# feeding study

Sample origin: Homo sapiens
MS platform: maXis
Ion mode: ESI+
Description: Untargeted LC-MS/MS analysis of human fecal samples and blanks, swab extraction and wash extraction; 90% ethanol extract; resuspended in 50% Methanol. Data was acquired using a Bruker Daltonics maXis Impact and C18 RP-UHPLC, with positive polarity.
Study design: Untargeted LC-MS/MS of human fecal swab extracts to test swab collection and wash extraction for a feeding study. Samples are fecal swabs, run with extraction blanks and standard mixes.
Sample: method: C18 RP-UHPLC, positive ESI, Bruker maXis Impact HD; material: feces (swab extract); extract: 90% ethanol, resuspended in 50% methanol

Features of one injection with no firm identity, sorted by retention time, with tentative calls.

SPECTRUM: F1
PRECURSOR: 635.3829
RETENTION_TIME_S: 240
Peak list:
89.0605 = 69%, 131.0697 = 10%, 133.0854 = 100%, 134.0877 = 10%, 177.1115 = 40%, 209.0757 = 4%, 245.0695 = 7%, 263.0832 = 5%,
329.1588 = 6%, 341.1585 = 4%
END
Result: [M+H]+ of C28H58O15; best candidate, uncertain: HO-PEG14-OH, OCCOCCOCCOCCOCCOCCOCCOCCOCCOCCOCCOCCOCCOCCO. Class: Organooxygen compounds.
Structure candidates for C28H58O15 [M+H]+, most likely first: HO-PEG14-OH, OCCOCCOCCOCCOCCOCCOCCOCCOCCOCCOCCOCCOCCOCCO: 63%; other: 37%
Peaks: 89.0605 C4H9O2+; 131.0697 C6H11O3+; 133.0854 C6H13O3+; 177.1115 C8H17O4+; 329.1588 C16H25O7+; 341.1585 C17H25O7+

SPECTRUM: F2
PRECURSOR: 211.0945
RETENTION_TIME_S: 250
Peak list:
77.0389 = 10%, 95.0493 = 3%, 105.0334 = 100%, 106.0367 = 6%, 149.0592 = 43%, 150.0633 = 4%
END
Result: Likely 2-(2-Hydroxyethoxy)ethyl benzoate, O=C(OCCOCCO)c1ccccc1 (C11H14O4, [M+H]+). Class: Benzene and substituted derivatives.
Structure candidates for C11H14O4 [M+H]+, most likely first: 2-(2-Hydroxyethoxy)ethyl benzoate, O=C(OCCOCCO)c1ccccc1: 75%; other: 25%
Peaks: 77.0389 C6H5+ phenyl; 105.0334 C7H5O+ benzoyl; 149.0592 C9H9O2+ (*CCOC(=O)c1ccccc1)

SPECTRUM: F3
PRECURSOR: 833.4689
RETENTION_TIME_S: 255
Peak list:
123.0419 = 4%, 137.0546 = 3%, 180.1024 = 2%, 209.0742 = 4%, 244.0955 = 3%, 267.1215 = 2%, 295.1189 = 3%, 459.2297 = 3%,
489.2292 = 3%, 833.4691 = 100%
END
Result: Tentative composition C36H74NaO19+. Another ion of the same compound would help confirm this.

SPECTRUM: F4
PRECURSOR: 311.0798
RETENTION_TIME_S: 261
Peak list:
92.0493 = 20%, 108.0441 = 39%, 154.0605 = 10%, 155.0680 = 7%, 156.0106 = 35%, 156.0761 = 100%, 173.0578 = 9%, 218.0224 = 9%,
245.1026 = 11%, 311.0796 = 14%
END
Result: Likely Sulfadimethoxine, COc1cc(NS(=O)(=O)c2ccc(N)cc2)nc(OC)n1 (C12H14N4O4S, [M+H]+). Class: Benzene and substituted derivatives.
Structure candidates for C12H14N4O4S [M+H]+, most likely first: Sulfadimethoxine, COc1cc(NS(=O)(=O)c2ccc(N)cc2)nc(OC)n1: 79%; sulphamoprine, COc1cc(OC)nc(NS(=O)(=O)c2ccc(N)cc2)n1: 9%; Sulfadoxine, COc1ncnc(NS(=O)(=O)c2ccc(N)cc2)c1OC: 5%; other: 7%
Peaks: 92.0493 C6H6N+ (*c1ccc(N)cc1); 108.0441 C6H6NO+; 154.0605 C6H8N3O2+ (*Nc1cc(OC)nc(OC)n1); 156.0106 C6H6NO2S+ (*S(=O)(=O)c1ccc(N)cc1); 156.0761 C6H10N3O2+ (*Nc1cc(OC)nc(OC)n1); 218.0224 C6H8N3O4S+ (*S(=O)(=O)Nc1cc(OC)nc(OC)n1); 245.1026 C12H13N4O2+ (H2O2S lost); 311.0796 C12H15N4O4S+ (precursor)

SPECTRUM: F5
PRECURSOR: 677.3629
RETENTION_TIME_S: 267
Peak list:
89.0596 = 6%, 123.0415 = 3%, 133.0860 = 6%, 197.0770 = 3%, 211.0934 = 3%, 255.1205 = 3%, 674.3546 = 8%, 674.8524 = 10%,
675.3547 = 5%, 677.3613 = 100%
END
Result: By mass alone: 89.0596 C4H9O2+.

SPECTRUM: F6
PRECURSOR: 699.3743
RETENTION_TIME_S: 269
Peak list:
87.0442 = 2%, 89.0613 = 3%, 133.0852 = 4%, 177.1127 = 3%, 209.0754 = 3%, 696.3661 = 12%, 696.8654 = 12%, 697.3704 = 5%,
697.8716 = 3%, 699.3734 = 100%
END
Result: By mass alone: 89.0613 C4H9O2+, 87.0442 C4H7O2+.

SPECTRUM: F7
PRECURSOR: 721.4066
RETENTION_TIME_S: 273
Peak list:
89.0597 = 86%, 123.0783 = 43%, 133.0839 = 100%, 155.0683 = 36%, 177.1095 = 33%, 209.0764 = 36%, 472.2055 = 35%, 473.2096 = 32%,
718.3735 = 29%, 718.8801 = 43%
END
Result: By mass alone: 89.0597 C4H9O2+.

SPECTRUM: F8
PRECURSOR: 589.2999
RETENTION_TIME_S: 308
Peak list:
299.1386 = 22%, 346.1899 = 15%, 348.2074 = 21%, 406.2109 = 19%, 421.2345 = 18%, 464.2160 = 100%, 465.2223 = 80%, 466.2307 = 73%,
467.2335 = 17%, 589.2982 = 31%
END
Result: C33H41N4O6+; most likely C33H40N4O6 as [M+H]+. No structure assigned. Class: Tetrapyrroles and derivatives.
Structure candidates for C33H40N4O6 [M+H]+, most likely first: CC=C1C(=CC2=NC(=Cc3[nH]c(CC4NC(=O)C(CC)=C4C)c(C)c3CCC(=O)O)C(CCC(=O)O)=C2C)NC(=O)C1C (in silico): 13%; other: 87%
Peaks: 299.1386 C17H19N2O3+; 346.1899 C22H24N3O+; 348.2074 C22H26N3O+; 406.2109 C24H28N3O3+; 464.2160 C26H30N3O5+; 466.2307 C26H32N3O5+; 589.2982 C33H41N4O6+ (precursor)

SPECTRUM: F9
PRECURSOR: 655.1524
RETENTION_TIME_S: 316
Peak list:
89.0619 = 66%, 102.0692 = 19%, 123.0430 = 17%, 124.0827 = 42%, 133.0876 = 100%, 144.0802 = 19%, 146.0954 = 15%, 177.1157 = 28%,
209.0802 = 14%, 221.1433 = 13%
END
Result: No annotation.

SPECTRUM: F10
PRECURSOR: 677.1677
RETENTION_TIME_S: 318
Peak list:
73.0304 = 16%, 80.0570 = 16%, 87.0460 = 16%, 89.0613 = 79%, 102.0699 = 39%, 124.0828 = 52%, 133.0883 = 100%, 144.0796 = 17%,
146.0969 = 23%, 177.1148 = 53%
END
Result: By mass alone: 146.0969 C10H12N+, 89.0613 C4H9O2+.

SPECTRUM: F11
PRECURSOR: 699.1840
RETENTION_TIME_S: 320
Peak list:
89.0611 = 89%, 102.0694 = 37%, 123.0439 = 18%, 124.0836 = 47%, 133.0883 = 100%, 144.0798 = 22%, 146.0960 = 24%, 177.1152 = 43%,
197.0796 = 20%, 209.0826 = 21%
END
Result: By mass alone: 89.0611 C4H9O2+.

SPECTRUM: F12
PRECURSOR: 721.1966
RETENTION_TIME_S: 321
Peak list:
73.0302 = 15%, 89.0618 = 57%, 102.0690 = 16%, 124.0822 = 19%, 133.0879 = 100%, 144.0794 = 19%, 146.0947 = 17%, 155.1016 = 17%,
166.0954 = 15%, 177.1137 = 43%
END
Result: No annotation.

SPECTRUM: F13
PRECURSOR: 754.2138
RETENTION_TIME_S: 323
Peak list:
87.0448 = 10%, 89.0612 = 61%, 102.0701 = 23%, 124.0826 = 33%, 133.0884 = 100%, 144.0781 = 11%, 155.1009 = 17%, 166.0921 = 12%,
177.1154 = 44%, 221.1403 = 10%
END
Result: By mass alone: 89.0612 C4H9O2+, 87.0448 C4H7O2+.

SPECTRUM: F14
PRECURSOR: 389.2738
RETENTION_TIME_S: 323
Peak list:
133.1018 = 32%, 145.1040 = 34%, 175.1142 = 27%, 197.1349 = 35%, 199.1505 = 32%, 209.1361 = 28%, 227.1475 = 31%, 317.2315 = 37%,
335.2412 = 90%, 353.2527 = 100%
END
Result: Mass differences fit 2 H2O to 353.2527, 3 H2O to 335.2412. By mass alone: 133.1018 C10H13+. Formula candidates: C21H41O4S+ (87% of fragment height).

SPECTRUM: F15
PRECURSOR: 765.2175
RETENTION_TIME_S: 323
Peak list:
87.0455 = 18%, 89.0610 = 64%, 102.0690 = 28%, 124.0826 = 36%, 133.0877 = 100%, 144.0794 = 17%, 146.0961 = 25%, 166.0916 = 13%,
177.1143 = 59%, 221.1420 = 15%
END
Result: By mass alone: 89.0610 C4H9O2+, 87.0455 C4H7O2+.

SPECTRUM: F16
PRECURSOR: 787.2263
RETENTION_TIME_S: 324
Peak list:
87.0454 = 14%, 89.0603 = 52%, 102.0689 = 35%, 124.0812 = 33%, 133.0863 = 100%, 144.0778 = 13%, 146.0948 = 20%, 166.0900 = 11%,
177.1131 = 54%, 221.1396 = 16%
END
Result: By mass alone: 89.0603 C4H9O2+, 87.0454 C4H7O2+.

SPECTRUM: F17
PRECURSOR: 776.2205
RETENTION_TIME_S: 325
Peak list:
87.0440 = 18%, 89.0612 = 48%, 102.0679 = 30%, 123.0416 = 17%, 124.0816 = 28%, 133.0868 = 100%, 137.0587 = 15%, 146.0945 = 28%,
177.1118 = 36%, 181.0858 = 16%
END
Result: By mass alone: 89.0612 C4H9O2+, 87.0440 C4H7O2+.

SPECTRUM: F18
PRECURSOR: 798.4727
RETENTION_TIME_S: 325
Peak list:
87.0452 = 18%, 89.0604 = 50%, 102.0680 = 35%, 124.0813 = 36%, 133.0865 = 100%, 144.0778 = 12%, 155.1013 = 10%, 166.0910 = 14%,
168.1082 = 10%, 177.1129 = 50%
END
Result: By mass alone: 89.0604 C4H9O2+, 87.0452 C4H7O2+.

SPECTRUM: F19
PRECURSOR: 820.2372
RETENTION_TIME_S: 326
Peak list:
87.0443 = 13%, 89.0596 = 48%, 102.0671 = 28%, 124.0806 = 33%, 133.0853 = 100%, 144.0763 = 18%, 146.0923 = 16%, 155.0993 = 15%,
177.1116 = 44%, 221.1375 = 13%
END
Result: By mass alone: 89.0596 C4H9O2+, 87.0443 C4H7O2+.

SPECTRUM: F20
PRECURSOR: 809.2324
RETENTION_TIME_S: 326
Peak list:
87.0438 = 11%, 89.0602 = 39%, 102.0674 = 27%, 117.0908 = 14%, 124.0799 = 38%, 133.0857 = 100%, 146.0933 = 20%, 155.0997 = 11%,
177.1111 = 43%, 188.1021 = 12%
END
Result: By mass alone: 89.0602 C4H9O2+, 87.0438 C4H7O2+.

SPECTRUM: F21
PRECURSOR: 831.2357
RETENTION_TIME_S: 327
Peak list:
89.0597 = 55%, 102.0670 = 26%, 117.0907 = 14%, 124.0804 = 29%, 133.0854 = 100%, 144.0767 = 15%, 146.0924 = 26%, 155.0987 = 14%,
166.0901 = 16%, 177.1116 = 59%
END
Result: By mass alone: 89.0597 C4H9O2+.

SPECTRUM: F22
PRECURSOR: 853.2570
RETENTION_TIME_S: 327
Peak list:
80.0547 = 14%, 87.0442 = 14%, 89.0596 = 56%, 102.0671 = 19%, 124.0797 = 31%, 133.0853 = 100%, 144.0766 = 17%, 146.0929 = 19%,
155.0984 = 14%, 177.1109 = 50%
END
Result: By mass alone: 89.0596 C4H9O2+, 87.0442 C4H7O2+.

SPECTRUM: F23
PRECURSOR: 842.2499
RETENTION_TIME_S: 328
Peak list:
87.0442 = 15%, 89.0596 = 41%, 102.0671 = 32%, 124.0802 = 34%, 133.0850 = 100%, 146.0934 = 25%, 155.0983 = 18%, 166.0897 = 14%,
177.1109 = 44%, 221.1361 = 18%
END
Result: By mass alone: 89.0596 C4H9O2+, 87.0442 C4H7O2+.

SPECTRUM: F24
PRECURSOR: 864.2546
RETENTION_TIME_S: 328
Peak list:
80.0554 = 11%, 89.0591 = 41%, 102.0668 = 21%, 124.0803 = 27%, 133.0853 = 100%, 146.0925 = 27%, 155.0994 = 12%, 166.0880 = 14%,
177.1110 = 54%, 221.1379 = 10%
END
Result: By mass alone: 89.0591 C4H9O2+.

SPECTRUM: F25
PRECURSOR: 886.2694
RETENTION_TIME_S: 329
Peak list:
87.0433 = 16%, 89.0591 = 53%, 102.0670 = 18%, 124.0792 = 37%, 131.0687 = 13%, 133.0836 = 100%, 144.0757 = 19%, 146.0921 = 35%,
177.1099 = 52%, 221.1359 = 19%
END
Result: By mass alone: 89.0591 C4H9O2+, 87.0433 C4H7O2+.

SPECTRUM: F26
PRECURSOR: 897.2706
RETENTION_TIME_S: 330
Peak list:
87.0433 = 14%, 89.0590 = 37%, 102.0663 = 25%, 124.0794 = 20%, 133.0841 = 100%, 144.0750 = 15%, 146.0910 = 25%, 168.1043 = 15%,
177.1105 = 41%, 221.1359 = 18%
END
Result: By mass alone: 146.0910 C5H12N3O2+, 89.0590 C4H9O2+, 87.0433 C4H7O2+.

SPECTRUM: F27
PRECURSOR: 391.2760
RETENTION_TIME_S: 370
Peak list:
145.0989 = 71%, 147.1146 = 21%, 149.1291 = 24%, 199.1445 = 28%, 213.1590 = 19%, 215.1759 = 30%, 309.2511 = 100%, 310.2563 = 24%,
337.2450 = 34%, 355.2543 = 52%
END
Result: Mass differences fit 2 H2O to 355.2543, 3 H2O to 337.2450.

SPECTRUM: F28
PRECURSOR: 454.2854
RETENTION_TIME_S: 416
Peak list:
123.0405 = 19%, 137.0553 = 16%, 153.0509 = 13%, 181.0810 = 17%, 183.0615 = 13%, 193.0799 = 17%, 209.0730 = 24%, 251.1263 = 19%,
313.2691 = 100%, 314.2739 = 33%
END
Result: Mass differences fit C2H8NO4P to 313.2691.

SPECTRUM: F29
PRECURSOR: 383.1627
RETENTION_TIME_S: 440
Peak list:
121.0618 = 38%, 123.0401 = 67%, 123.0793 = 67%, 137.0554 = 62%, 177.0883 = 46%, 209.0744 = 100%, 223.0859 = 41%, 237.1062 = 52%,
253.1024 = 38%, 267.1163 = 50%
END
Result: Formula candidates: C18H27N2O5S+ (96% of fragment height).

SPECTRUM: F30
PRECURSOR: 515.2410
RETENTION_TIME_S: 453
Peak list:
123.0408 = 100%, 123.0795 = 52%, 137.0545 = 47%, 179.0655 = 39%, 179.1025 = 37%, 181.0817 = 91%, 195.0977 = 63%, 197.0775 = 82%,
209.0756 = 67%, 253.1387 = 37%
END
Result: Tentative composition C21H35N6O9+. This spectrum alone may not be enough to confirm it.
